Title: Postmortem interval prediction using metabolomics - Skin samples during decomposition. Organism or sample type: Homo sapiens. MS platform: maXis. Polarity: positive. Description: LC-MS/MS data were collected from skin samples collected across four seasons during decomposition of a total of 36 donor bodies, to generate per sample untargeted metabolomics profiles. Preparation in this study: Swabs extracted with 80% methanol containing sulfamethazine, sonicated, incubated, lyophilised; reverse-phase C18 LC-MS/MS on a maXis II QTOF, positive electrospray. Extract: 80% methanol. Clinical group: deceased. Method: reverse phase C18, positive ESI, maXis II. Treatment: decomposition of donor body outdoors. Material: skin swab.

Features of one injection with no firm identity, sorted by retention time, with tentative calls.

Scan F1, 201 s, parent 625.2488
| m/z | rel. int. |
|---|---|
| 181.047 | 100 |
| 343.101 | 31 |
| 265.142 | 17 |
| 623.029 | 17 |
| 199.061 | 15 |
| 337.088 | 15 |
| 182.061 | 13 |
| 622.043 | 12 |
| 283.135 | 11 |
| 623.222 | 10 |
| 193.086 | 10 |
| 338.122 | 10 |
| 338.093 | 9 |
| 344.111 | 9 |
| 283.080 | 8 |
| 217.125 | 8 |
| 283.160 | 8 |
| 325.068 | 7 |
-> Best ion formula, uncertain: C30H41O14+. Much of the strong signal is not assigned to this ion.

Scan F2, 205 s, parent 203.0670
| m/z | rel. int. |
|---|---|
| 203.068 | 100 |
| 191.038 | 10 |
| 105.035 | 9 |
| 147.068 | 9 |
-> Best ion formula, uncertain: C10H12NaO3+. Another ion of the same compound would help confirm this.

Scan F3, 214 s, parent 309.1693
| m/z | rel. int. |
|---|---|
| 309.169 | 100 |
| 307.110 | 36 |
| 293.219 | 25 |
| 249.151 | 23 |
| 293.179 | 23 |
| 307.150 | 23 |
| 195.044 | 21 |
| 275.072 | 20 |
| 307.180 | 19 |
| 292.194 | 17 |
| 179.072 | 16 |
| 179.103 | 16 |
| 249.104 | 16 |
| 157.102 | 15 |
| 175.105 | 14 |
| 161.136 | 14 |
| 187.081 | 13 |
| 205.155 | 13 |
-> Losses from the precursor: C2H4O2 to 249.151. Small ions: 157.102 C12H13+.

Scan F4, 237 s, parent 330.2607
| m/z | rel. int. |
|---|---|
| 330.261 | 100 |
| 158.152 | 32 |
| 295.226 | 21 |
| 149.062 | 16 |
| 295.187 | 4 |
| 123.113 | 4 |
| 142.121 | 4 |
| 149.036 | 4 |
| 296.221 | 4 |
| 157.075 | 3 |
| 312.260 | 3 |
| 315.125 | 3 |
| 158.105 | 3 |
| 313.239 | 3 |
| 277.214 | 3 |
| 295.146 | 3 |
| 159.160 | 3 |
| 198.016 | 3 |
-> The ion is C18H36NO4+. A better scan would help confirm this.

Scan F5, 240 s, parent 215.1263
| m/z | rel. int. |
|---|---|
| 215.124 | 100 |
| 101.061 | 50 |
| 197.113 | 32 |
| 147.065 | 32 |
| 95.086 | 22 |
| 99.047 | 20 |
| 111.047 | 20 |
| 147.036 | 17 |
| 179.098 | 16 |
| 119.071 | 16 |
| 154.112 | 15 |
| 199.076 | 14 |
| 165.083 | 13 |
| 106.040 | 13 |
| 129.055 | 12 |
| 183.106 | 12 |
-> Losses from the precursor: C5H8 to 147.065. Small ions: 95.086 C7H11+.

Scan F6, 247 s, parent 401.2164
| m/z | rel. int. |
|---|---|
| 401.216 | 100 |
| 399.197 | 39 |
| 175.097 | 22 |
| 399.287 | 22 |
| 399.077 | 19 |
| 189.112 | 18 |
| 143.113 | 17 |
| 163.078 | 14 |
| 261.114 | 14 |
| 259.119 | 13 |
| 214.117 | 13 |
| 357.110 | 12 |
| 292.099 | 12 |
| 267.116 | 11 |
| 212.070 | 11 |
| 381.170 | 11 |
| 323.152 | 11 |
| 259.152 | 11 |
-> Best ion formula, uncertain: C20H33O8+. Another ion of the same compound would help confirm this.

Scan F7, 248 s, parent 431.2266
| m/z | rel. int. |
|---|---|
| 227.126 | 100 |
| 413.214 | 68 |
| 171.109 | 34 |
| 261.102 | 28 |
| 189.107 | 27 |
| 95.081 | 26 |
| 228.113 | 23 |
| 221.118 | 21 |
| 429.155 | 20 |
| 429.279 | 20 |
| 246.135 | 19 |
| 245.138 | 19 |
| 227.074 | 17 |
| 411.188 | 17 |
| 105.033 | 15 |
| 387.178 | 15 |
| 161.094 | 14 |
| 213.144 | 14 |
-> Losses from the precursor: H2O to 413.214.

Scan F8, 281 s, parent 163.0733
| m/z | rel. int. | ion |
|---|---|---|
| 163.074 | 100 | C10H11O2+ (precursor) |
| 105.033 | 27 | C7H5O+ (C3H6O lost) |
| 122.081 | 11 |  |
| 89.062 | 10 |  |
| 134.971 | 3 |  |
-> Best ion formula, uncertain: C10H11O2+.
Candidates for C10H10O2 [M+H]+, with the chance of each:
- 0.35 Allyl benzoate, C=CCOC(=O)c1ccccc1
- 0.65 other

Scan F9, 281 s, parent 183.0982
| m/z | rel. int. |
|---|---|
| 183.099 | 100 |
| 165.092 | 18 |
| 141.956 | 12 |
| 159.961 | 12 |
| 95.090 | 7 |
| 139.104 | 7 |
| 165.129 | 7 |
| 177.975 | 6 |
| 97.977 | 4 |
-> Best ion formula, uncertain: C6H11N6O+. A better scan would help confirm this.

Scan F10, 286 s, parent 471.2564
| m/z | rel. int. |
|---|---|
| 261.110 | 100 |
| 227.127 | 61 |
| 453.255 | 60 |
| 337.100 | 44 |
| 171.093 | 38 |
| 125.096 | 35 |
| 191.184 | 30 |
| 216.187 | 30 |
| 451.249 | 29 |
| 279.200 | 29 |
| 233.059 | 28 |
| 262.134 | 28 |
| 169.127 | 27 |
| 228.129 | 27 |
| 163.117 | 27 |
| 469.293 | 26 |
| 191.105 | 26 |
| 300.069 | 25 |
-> Losses from the precursor: HF to 451.249.

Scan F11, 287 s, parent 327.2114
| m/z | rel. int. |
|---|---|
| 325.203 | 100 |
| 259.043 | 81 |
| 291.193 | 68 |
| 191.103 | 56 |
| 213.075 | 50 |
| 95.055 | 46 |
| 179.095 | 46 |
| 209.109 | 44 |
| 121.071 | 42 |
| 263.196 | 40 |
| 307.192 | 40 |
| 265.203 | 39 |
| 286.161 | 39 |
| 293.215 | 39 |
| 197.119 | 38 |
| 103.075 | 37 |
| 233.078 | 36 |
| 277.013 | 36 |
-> Losses from the precursor: 2 H2O to 291.193, CH2O2 + H2O to 263.196.

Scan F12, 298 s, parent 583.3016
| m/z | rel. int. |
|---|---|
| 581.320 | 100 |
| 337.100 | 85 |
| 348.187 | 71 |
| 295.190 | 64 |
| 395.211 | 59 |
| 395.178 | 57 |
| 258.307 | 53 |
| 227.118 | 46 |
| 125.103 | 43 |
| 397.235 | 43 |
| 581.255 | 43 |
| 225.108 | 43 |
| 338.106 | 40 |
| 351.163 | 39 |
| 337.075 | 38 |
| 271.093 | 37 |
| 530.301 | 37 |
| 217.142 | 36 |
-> Best ion formula, uncertain: C28H48NaO11+. Another ion of the same compound would help confirm this.

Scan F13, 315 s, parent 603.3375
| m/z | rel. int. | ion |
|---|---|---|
| 415.231 | 100 | C21H35O8+ (C9H16O4 lost) |
| 397.220 | 47 | C21H33O7+ |
| 365.138 | 41 |  |
| 365.115 | 29 |  |
| 261.111 | 29 | C15H17O4+ |
| 585.291 | 27 |  |
| 585.333 | 26 | C30H49O11+ (H2O lost) |
| 335.207 | 26 | C16H31O7+ |
| 337.093 | 25 |  |
| 227.127 | 23 | C12H19O4+ |
| 567.314 | 23 | C30H47O10+ (2 H2O lost) |
| 189.111 | 20 | C9H17O4+ |
| 228.131 | 20 |  |
| 416.234 | 20 |  |
| 601.274 | 16 |  |
| 398.224 | 15 |  |
| 379.200 | 15 | C17H31O9+ |
| 401.224 | 15 |  |
-> Best ion formula, uncertain: C30H51O12+.

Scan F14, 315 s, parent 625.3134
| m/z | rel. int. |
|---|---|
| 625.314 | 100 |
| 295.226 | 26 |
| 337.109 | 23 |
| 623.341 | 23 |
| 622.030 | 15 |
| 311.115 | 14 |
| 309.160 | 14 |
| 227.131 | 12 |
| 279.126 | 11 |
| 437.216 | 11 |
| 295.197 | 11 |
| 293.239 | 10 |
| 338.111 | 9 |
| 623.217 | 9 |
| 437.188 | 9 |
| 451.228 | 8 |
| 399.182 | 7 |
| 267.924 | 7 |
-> Best ion formula, uncertain: C30H50NaO12+. Another ion of the same compound would help confirm this.

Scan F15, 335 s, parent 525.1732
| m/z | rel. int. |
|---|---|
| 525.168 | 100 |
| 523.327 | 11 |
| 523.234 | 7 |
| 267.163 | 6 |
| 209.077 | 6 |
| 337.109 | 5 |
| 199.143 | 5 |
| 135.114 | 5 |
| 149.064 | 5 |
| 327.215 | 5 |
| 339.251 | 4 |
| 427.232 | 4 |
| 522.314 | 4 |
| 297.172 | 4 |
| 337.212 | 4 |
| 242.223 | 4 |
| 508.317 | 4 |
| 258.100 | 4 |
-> The ion is C26H30NaO10+. Another ion of the same compound would help confirm this.

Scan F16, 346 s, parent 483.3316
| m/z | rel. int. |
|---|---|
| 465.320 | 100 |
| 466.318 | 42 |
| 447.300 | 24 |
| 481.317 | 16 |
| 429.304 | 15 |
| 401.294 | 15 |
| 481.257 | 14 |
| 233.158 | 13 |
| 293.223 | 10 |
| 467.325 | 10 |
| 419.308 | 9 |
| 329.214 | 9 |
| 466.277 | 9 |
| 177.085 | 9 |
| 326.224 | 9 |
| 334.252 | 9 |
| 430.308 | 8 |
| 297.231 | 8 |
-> Losses from the precursor: H2O to 465.320, 3 H2O to 429.304.

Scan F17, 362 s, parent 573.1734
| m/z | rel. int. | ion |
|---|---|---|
| 573.172 | 100 | C30H30NaO10+ (precursor) |
| 365.134 | 21 |  |
| 365.076 | 3 | C22H14NaO4+ |
| 233.075 | 3 |  |
| 337.103 | 3 |  |
| 366.132 | 2 |  |
| 261.106 | 2 |  |
| 234.084 | 1 |  |
| 381.096 | 1 |  |
| 571.391 | 1 |  |
| 321.236 | 1 |  |
| 227.131 | 1 |  |
-> Ion C30H30NaO10+, likely [M+Na]+ of C30H30O10; structure open. A better scan would help confirm this.
Candidates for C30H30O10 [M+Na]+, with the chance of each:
- 0.13 O=C(OCCOCCOC(=O)c1ccccc1C(=O)OCCOCCOC(=O)c1ccccc1)c1ccccc1 (in silico)
- 0.87 other

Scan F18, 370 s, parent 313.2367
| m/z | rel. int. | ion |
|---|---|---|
| 149.060 | 100 | C9H9O2+ (C9H24O2 lost) |
| 277.216 | 15 | C18H29O2+ (2 H2O lost) |
| 269.245 | 14 | C17H33O2+ (CO2 lost) |
| 175.092 | 10 |  |
| 95.079 | 9 |  |
| 295.231 | 9 |  |
| 249.228 | 8 |  |
| 105.035 | 8 | C7H5O+ |
| 111.082 | 8 | C7H11O+ |
| 157.083 | 6 |  |
| 159.087 | 5 |  |
| 161.133 | 5 | C12H17+ (C6H16O4 lost) |
| 156.106 | 5 |  |
| 294.216 | 5 |  |
| 149.009 | 5 |  |
| 135.077 | 4 |  |
| 311.286 | 4 |  |
-> Best ion formula, uncertain: C18H33O4+.
Candidates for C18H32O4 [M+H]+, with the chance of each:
- 0.04 9,10-Dioxo-octadecanoic acid, CCCCCCCCC(=O)C(=O)CCCCCCCC(=O)O
- 0.03 9-(3-heptanoyloxiran-2-yl)nonanoic acid, CCCCCCC(=O)C1OC1CCCCCCCCC(=O)O
- 0.93 other

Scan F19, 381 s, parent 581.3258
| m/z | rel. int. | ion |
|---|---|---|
| 581.329 | 100 | C29H50NaO10+ (precursor) |
| 241.216 | 24 | C15H29O2+ |
| 297.256 | 22 |  |
| 393.223 | 18 |  |
| 267.156 | 16 |  |
| 177.113 | 15 | C8H17O4+ |
| 579.341 | 15 |  |
| 337.108 | 14 | C11H22NaO10+ |
| 211.098 | 13 | C11H15O4+ |
| 283.101 | 13 | C10H19O9+ |
| 298.214 | 12 |  |
| 265.150 | 12 |  |
| 133.084 | 12 |  |
| 279.230 | 11 |  |
| 564.388 | 10 |  |
| 173.094 | 10 |  |
| 578.381 | 10 |  |
| 225.161 | 9 |  |
-> Best ion formula, uncertain: C29H50NaO10+.

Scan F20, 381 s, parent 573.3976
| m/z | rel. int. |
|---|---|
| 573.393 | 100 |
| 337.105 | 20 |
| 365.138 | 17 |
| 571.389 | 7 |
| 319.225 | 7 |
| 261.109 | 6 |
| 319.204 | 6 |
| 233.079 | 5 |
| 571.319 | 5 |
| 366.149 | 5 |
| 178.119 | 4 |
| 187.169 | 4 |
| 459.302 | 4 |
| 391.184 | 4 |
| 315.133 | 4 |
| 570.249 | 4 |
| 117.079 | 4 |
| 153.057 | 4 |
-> Not annotated.

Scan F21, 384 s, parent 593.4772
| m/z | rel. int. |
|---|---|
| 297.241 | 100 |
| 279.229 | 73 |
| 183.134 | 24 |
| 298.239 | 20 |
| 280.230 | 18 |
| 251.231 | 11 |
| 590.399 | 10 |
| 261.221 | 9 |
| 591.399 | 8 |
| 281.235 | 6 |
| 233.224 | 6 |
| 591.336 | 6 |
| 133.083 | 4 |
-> The ion is C36H65O6+. Much of the strong signal is not assigned to this ion.

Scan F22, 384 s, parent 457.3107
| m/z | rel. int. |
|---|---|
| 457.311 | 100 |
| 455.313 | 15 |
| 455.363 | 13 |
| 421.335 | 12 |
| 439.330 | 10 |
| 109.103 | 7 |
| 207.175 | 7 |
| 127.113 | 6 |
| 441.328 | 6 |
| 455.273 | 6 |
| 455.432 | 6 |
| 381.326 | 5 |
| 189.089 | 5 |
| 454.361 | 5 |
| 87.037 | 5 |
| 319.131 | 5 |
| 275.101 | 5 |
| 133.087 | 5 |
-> Losses from the precursor: HCl to 421.335. Small ions: 109.103 C8H13+.

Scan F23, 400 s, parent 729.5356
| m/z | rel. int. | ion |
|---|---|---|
| 729.527 | 100 |  |
| 177.112 | 41 | C8H17O4+ |
| 133.085 | 31 | C6H13O3+ |
| 265.165 | 16 | C12H25O6+ |
| 221.136 | 14 |  |
| 271.255 | 12 |  |
| 315.289 | 12 | C19H39O3+ |
| 547.337 | 12 | C24H51O13+ (C13H26 lost) |
| 183.210 | 9 | C13H27+ |
| 89.059 | 8 | C4H9O2+ |
| 131.066 | 8 |  |
| 239.146 | 6 | C17H19O+ |
| 397.240 | 6 |  |
| 353.218 | 6 | C16H33O8+ |
| 283.177 | 6 | C12H27O7+ |
| 663.466 | 5 | C35H67O11+ (C2H10O2 lost) |
| 327.200 | 5 | C14H31O8+ |
| 597.466 | 5 | C35H65O7+ (C2H12O6 lost) |
-> Best ion formula, uncertain: C37H77O13+.
Candidates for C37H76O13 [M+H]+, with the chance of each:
- 0.14 CCCCCCCCCCCCCOCCOCCOCCOCCOCCOCCOCCOCCOCCOCCOCCOCCO
- 0.05 CC(C)CCCCCCCCCCOCCOCCOCCOCCOCCOCCOCCOCCOCCOCCOCCOCCO
- 0.04 CCCCCCCC(CCCCC)OCCOCCOCCOCCOCCOCCOCCOCCOCCOCCOCCOCCO
- 0.77 other

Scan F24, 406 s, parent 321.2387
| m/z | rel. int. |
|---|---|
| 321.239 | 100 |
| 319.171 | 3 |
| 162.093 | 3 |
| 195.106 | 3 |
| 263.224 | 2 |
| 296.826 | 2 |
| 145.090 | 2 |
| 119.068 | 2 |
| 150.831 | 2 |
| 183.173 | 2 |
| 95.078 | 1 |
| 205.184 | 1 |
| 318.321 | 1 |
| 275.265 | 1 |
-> Best ion formula, uncertain: C20H33O3+. A better scan would help confirm this.

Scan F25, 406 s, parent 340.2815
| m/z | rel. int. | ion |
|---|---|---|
| 340.285 | 100 | C20H38NO3+ (precursor) |
| 298.271 | 54 | C18H36NO2+ (C2H2O lost) |
| 280.264 | 31 | C18H34NO+ (C2H4O2 lost) |
| 163.076 | 20 | C10H11O2+ (C10H27NO lost) |
| 179.139 | 8 |  |
| 299.276 | 7 |  |
| 338.105 | 7 |  |
| 299.256 | 7 | C18H35O3+ (C2H3N lost) |
| 142.156 | 6 |  |
| 95.080 | 5 |  |
| 338.069 | 5 |  |
| 97.106 | 5 |  |
| 259.043 | 5 |  |
| 109.103 | 4 |  |
| 270.201 | 4 |  |
| 114.096 | 4 |  |
| 298.191 | 4 |  |
| 107.086 | 4 | C8H11+ |
-> Best ion formula, uncertain: C20H38NO3+. A better scan would help confirm this.
